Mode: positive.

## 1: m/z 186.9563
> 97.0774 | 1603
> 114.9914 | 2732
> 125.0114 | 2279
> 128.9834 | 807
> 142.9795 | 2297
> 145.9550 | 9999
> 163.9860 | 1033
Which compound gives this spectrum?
Likely inorganic or metal-containing ion. (p = 0.80). Eluted at 477 s. Collision energy 35.

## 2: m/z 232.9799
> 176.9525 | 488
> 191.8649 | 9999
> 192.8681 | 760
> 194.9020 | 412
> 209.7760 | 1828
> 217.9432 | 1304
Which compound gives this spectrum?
Likely inorganic or metal-containing ion. (p = 0.80). Eluted at 459 s. Collision energy 35.

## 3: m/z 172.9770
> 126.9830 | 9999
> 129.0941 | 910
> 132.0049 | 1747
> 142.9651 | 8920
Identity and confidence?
Likely inorganic or metal-containing ion. (p = 0.80). Eluted at 460 s. Collision energy 35.

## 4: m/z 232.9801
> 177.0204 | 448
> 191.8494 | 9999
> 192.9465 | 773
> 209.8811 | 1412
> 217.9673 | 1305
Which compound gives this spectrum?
Likely inorganic or metal-containing ion. (p = 0.80). Eluted at 481 s. Collision energy 35.

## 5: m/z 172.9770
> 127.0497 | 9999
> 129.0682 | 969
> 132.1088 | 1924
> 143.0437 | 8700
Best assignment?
Likely inorganic or metal-containing ion. This scan alone may not settle the call. (p = 0.78). Eluted at 465 s. Collision energy 35.

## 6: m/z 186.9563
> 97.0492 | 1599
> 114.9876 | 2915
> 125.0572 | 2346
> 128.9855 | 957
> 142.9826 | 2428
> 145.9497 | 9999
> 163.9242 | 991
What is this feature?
Likely inorganic or metal-containing ion. (p = 0.80). Eluted at 475 s. Collision energy 35.

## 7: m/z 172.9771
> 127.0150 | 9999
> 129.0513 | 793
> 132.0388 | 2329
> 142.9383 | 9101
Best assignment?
Likely inorganic or metal-containing ion. This scan alone may not settle the call. (p = 0.78). Eluted at 468 s. Collision energy 35.

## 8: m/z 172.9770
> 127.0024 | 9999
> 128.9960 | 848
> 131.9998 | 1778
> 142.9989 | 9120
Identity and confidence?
Likely inorganic or metal-containing ion. This scan alone may not settle the call. (p = 0.78). Eluted at 463 s. Collision energy 35.

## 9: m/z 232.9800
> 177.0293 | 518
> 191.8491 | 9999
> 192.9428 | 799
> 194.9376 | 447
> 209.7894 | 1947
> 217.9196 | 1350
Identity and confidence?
Likely inorganic or metal-containing ion. (p = 0.80). Eluted at 464 s. Collision energy 35.

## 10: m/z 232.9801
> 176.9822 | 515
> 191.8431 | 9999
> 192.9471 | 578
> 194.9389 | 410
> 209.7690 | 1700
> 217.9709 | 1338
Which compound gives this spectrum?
Likely inorganic or metal-containing ion. (p = 0.80). Eluted at 474 s. Collision energy 35.

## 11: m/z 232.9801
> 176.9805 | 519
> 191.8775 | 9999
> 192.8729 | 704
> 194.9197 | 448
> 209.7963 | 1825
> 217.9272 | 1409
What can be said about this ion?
Likely inorganic or metal-containing ion. This scan alone may not settle the call. (p = 0.78). Eluted at 467 s. Collision energy 35.

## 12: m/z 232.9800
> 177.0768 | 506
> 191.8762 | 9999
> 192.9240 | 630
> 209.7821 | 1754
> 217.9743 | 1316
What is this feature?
Likely inorganic or metal-containing ion. (p = 0.80). Eluted at 479 s. Collision energy 35.

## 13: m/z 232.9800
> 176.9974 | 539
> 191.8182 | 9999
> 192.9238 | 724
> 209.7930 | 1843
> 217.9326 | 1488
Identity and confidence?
Likely inorganic or metal-containing ion. (p = 0.80). Eluted at 469 s. Collision energy 35.

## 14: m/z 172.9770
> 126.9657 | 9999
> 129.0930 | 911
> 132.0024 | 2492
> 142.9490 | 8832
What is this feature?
Likely inorganic or metal-containing ion. This scan alone may not settle the call. (p = 0.78). Eluted at 470 s. Collision energy 35.

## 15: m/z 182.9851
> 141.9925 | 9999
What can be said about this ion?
Likely inorganic or metal-containing ion. This scan alone may not settle the call. (p = 0.78). Eluted at 460 s. Collision energy 35.

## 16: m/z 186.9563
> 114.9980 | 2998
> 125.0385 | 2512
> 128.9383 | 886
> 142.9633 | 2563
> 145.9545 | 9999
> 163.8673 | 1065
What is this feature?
Likely inorganic or metal-containing ion. This scan alone may not settle the call. (p = 0.78). Eluted at 480 s. Collision energy 35.

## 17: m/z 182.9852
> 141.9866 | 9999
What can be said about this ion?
Likely inorganic or metal-containing ion. (p = 0.65). Eluted at 465 s. Collision energy 35.

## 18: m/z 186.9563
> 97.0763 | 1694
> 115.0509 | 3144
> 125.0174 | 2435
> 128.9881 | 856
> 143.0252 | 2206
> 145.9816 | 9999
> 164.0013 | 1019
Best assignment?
Likely inorganic or metal-containing ion. This scan alone may not settle the call. (p = 0.78). Eluted at 482 s. Collision energy 35.

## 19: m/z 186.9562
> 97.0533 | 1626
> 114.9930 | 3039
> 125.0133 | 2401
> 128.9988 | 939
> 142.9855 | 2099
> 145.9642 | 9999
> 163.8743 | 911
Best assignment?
Likely inorganic or metal-containing ion. This scan alone may not settle the call. (p = 0.78). Eluted at 473 s. Collision energy 35.

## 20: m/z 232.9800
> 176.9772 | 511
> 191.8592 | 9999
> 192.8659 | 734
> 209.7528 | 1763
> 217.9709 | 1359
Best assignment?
Likely inorganic or metal-containing ion. (p = 0.80). Eluted at 476 s. Collision energy 35.

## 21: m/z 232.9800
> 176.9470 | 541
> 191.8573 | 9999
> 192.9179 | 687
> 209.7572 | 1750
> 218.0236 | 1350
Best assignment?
Likely inorganic or metal-containing ion. (p = 0.80). Eluted at 462 s. Collision energy 35.

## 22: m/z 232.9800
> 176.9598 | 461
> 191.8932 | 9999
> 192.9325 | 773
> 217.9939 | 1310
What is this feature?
Likely inorganic or metal-containing ion. This scan alone may not settle the call. (p = 0.78). Eluted at 471 s. Collision energy 35.

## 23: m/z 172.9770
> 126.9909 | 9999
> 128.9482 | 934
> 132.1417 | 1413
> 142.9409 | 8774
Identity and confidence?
Likely inorganic or metal-containing ion. This scan alone may not settle the call. (p = 0.78). Eluted at 458 s. Collision energy 35.

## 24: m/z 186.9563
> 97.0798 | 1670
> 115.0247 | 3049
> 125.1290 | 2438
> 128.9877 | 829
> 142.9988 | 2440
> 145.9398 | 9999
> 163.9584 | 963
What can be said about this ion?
Likely inorganic or metal-containing ion. This scan alone may not settle the call. (p = 0.78). Eluted at 470 s. Collision energy 35.

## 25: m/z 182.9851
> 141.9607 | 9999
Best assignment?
Likely inorganic or metal-containing ion. (p = 0.65). Eluted at 477 s. Collision energy 35.

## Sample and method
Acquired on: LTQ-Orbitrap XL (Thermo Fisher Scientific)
Run details: blank injection
Study: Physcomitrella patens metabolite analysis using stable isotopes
